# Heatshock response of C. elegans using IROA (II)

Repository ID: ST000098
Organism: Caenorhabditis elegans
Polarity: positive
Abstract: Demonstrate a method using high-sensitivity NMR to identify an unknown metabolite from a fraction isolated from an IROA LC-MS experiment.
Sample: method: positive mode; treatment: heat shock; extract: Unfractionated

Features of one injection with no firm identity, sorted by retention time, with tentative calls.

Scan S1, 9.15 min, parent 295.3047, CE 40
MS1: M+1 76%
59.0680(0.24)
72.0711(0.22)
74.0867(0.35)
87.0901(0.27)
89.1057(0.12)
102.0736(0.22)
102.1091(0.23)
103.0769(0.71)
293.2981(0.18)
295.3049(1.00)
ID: Unknown.

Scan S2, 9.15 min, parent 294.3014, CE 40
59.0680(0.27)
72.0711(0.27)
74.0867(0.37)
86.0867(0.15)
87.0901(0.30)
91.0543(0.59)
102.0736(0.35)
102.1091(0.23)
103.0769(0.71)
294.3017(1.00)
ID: Fragments with one fitting formula: 91.0543 C7H7+. Possible markers: 91.0543 (benzyl or tropylium).

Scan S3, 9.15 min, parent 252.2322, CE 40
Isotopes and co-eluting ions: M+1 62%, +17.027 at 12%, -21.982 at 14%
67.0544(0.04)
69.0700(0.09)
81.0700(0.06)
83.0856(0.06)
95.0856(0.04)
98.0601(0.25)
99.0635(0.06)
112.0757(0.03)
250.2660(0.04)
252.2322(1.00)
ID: Fragments with one fitting formula: 112.0757 C6H10NO+, 98.0601 C5H8NO+, 95.0856 C7H11+, 83.0856 C6H11+, 81.0700 C6H9+, 69.0700 C5H9+, 67.0544 C5H7+.

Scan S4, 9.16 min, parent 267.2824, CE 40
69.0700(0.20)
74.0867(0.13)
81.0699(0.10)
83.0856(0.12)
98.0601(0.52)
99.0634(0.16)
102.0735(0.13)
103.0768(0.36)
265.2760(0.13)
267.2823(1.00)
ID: Unassigned. The spectrum may be mixed.

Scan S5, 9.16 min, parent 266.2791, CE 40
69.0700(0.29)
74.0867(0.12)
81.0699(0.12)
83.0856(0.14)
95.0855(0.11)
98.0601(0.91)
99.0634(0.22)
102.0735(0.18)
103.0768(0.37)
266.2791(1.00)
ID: Not annotated. The spectrum may be mixed.

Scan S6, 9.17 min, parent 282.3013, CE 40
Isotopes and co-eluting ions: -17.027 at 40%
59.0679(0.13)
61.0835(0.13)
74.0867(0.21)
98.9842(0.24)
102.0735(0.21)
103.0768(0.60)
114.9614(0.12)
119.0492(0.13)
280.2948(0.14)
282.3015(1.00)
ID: No confident match or formula.

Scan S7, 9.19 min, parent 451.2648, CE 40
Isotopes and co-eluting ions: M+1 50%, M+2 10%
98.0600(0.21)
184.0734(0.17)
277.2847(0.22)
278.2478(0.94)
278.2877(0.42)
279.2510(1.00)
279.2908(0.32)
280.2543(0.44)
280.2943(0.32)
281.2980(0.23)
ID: Fragments with one fitting formula: 98.0600 C5H8NO+.

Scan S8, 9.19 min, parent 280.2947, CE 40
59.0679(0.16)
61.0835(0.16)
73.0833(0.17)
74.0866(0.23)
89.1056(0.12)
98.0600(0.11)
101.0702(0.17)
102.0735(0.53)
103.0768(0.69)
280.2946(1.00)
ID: Unassigned.

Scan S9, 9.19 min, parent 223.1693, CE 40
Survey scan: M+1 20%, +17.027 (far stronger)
67.0544(0.47) = C5H7+
72.9371(0.62)
81.0699(0.75) = C6H9+
93.0699(0.32) = C7H9+
95.0855(1.00) = C7H11+
109.1012(0.26) = C8H13+
113.9637(0.55)
121.1012(0.25) = C9H13+
141.9585(0.42)
155.9746(0.33)
ID: Likely formula C14H22O2 ([M+H]+, ion C14H23O2+).
Ranked candidates for C14H22O2 [M+H]+: 1-[2-(1-hydroxycyclohexyl)ethynyl]cyclohexan-1-ol, OC1(C#CC2(O)CCCCC2)CCCCC1, p=0.09 | 2-[2-(2-oxocyclohexyl)ethyl]cyclohexan-1-one, O=C1CCCCC1CCC1CCCCC1=O, p=0.03 | not listed, p=0.88

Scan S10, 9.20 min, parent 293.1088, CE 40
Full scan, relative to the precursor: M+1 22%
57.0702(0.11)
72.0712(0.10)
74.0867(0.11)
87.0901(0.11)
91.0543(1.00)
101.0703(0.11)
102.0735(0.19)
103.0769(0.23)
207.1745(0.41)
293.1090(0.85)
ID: Best ion formula, uncertain: C19H18OP+.

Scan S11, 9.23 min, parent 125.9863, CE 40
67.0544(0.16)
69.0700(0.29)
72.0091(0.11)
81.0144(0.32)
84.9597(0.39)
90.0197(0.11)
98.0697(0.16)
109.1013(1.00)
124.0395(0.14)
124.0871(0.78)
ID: No annotation.

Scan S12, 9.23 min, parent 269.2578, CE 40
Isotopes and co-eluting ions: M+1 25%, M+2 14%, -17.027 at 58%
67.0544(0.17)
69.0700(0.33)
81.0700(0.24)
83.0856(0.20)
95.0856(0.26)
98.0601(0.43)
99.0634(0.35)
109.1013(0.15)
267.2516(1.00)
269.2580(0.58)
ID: Fragments with one fitting formula: 109.1013 C8H13+, 98.0601 C5H8NO+, 95.0856 C7H11+, 83.0856 C6H11+, 81.0700 C6H9+, 69.0700 C5H9+, 67.0544 C5H7+.

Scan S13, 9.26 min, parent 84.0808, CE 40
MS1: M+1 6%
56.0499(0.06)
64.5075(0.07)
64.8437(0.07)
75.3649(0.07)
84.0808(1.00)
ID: The ion is C5H10N+. This scan alone may not settle the call.

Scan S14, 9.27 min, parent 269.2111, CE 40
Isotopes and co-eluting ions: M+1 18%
67.0544(0.34) = C5H7+
69.0700(0.59) = C5H9+
81.0700(0.63) = C6H9+
83.0856(0.40) = C6H11+
95.0855(0.56) = C7H11+
97.1014(0.43) = C7H13+
98.0601(0.37)
109.1013(0.33) = C8H13+
248.1236(0.47)
267.2510(1.00)
ID: Best ion formula, uncertain: C16H29O3+.

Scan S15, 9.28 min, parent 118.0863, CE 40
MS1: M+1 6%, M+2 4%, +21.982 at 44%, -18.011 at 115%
58.0654(0.05) = C3H8N+ loss of C2H4O2
59.0733(0.04)
70.0653(0.07) = C4H8N+ loss of CH4O2
71.0686(0.03)
72.0720(0.02)
72.0809(0.08) = C4H10N+ loss of CH2O2
74.0964(0.02) = C4H12N+ loss of CO2
100.1122(0.13)
116.0708(0.02)
118.0863(1.00) = C5H12NO2+ (precursor)
ID: The ion is C5H12NO2+.

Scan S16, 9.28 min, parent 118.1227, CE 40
58.0654(0.10) = C3H8N+ loss of C3H8O
59.0732(0.11)
70.0652(0.17) = C4H8N+ loss of C2H8O
71.0686(0.08)
72.0720(0.05)
72.0809(0.18) = C4H10N+ loss of C2H6O
74.0965(0.06) = C4H12N+ loss of C2H4O
100.1121(0.31) = C6H14N+ loss of H2O
116.0709(0.05)
118.1227(1.00) = C6H16NO+ (precursor)
ID: [M+H]+ of C6H15NO; best candidate, uncertain: N,N-Diethylethanolamine, CCN(CC)CCO. The spectrum may be mixed.
Ranked candidates for C6H15NO [M+H]+: N,N-Diethylethanolamine, CCN(CC)CCO, p=0.61 | not listed, p=0.39

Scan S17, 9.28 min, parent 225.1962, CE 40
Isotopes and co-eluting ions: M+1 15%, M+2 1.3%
61.0399(0.20)
72.9372(0.12)
83.0855(0.22) = C6H11+
100.1121(1.00) = C6H14N+
101.1154(0.07)
113.9638(0.11)
114.9559(0.04)
141.9586(0.07)
143.1180(0.28) = C7H15N2O+ loss of C6H10
225.1961(0.90) = C13H25N2O+ (precursor)
ID: [M+H]+ of C13H24N2O; best candidate, uncertain: Dicyclohexylurea, O=C(NC1CCCCC1)NC1CCCCC1. The call may need more than this one scan.
Ranked candidates for C13H24N2O [M+H]+: Dicyclohexylurea, O=C(NC1CCCCC1)NC1CCCCC1, p=0.69 | not listed, p=0.31

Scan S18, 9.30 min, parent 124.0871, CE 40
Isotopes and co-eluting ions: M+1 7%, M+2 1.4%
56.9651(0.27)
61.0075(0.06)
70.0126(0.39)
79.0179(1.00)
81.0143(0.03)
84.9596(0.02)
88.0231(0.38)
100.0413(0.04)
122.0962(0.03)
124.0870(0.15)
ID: Best ion formula, uncertain: C6H10N3+. The call may need more than this one scan.

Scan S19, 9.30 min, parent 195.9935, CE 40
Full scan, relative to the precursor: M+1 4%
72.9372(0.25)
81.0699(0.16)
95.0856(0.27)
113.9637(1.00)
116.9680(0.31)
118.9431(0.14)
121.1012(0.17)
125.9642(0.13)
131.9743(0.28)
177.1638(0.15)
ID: Reads as inorganic or metal-containing ion.

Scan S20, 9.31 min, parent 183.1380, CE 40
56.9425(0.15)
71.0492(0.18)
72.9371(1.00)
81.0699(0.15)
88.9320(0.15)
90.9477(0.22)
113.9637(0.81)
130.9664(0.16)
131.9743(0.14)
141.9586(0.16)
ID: Fragments with one fitting formula: 81.0699 C6H9+, 71.0492 C4H7O+. The spectrum may be mixed.

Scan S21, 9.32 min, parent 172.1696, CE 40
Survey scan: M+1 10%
57.0701(0.05) = C4H9+
60.0446(0.13) = C2H6NO+
72.0444(0.05) = C3H6NO+
89.0709(0.06)
116.1070(0.35) = C6H14NO+ loss of C4H8
122.0192(0.19)
130.1591(0.28) = C8H20N+ loss of C2H2O
132.0036(0.08)
150.0141(0.17)
172.1695(1.00) = C10H22NO+ (precursor)
ID: Likely formula C10H21NO ([M+H]+, ion C10H22NO+). The call may need more than this one scan.
Ranked candidates for C10H21NO [M+H]+: N,N-Dibutylacetamide, CCCCN(CCCC)C(C)=O, p=0.36 | not listed, p=0.64

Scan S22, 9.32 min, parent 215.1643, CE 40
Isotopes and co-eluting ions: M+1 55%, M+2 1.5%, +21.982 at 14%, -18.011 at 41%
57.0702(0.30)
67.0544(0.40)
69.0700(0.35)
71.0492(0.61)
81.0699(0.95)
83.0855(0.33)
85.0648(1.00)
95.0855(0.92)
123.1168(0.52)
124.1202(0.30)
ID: Fragments with one fitting formula: 123.1168 C9H15+, 95.0855 C7H11+, 85.0648 C5H9O+, 83.0855 C6H11+, 81.0699 C6H9+, 71.0492 C4H7O+, 69.0700 C5H9+, 67.0544 C5H7+, 57.0702 C4H9+.

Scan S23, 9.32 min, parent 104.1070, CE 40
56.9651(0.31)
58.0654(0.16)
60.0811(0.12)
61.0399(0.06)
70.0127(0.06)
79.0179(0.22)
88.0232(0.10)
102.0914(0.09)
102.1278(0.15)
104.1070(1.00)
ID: Precursor loses C2H6O to 58.0654. Fragments with one fitting formula: 102.0914 C5H12NO+, 60.0811 C3H10N+, 58.0654 C3H8N+. The spectrum may be mixed.

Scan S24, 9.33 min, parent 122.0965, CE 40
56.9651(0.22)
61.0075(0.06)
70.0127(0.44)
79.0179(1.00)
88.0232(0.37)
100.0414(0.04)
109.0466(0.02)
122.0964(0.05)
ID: Best ion formula, uncertain: C8H12N+. The call may need more than this one scan. Much of the strong signal is not assigned to this ion. The spectrum may be mixed.

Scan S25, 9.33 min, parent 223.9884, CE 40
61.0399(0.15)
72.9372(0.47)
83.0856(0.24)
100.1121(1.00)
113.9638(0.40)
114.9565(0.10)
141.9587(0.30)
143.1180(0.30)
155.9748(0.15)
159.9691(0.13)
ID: Reads as inorganic or metal-containing ion. The spectrum may be mixed.

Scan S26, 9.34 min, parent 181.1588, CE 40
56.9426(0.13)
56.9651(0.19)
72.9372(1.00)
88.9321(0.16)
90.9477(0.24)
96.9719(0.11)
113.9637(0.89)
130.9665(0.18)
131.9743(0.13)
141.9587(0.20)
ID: The ion is C12H21O+. Another ion of the same compound would help confirm this. Much of the strong signal is not assigned to this ion. The spectrum may be mixed.

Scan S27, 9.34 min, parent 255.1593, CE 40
57.0702(0.47) = C4H9+
69.0700(0.23) = C5H9+
95.0856(0.46) = C7H11+
109.1013(0.81) = C8H13+
137.0962(0.25) = C9H13O+
139.0755(0.48) = C8H11O2+
149.1326(0.43) = C11H17+
151.1482(0.41) = C11H19+
167.1431(0.30) = C11H19O+ loss of C3H4O3
195.1381(1.00) = C12H19O2+ loss of C2H4O2
ID: Likely formula C14H22O4 ([M+H]+, ion C14H23O4+). The spectrum may be mixed.

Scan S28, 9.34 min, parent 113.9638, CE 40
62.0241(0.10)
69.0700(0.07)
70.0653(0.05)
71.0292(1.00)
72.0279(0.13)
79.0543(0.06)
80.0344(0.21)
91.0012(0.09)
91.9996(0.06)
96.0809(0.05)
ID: No confident match or formula. The spectrum may be mixed.

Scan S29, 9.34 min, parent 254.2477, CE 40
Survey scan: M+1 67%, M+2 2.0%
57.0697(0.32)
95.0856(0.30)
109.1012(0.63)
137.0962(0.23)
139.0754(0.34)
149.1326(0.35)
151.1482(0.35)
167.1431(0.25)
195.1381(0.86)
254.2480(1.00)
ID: Fragments with one fitting formula: 167.1431 C11H19O+, 151.1482 C11H19+, 109.1012 C8H13+, 95.0856 C7H11+, 57.0697 C4H9+.

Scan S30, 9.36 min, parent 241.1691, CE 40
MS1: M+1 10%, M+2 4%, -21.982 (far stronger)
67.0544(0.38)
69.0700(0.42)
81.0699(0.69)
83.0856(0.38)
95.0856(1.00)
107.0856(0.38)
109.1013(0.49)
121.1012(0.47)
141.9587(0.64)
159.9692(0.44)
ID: Fragments with one fitting formula: 121.1012 C9H13+, 109.1013 C8H13+, 107.0856 C8H11+, 95.0856 C7H11+, 83.0856 C6H11+, 81.0699 C6H9+, 69.0700 C5H9+, 67.0544 C5H7+.

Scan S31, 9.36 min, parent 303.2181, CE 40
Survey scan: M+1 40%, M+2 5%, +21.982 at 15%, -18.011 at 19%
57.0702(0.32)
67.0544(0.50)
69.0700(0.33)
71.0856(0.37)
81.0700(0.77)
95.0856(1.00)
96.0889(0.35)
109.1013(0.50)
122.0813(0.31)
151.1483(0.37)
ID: Ranked ion formulas (unconfirmed): C17H27N4O+ (77% of fragment height). Fragments with one fitting formula: 151.1483 C11H19+, 109.1013 C8H13+, 95.0856 C7H11+, 81.0700 C6H9+, 71.0856 C5H11+, 69.0700 C5H9+, 67.0544 C5H7+, 57.0702 C4H9+.

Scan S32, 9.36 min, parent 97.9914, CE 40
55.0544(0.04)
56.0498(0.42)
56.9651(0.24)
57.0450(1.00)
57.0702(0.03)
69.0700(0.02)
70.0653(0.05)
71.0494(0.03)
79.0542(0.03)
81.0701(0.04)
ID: Unknown. The spectrum may be mixed.

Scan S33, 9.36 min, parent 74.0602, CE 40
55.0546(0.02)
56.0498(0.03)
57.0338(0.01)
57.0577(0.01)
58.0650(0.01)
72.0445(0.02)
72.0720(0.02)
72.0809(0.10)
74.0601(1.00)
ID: Likely formula C3H7NO ([M+H]+, ion C3H8NO+). The spectrum may be mixed.

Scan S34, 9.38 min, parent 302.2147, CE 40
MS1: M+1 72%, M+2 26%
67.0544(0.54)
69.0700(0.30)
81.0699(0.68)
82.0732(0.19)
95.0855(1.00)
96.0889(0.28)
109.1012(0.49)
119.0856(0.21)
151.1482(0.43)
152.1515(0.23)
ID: Fragments with one fitting formula: 151.1482 C11H19+, 109.1012 C8H13+, 95.0855 C7H11+, 81.0699 C6H9+, 69.0700 C5H9+, 67.0544 C5H7+.
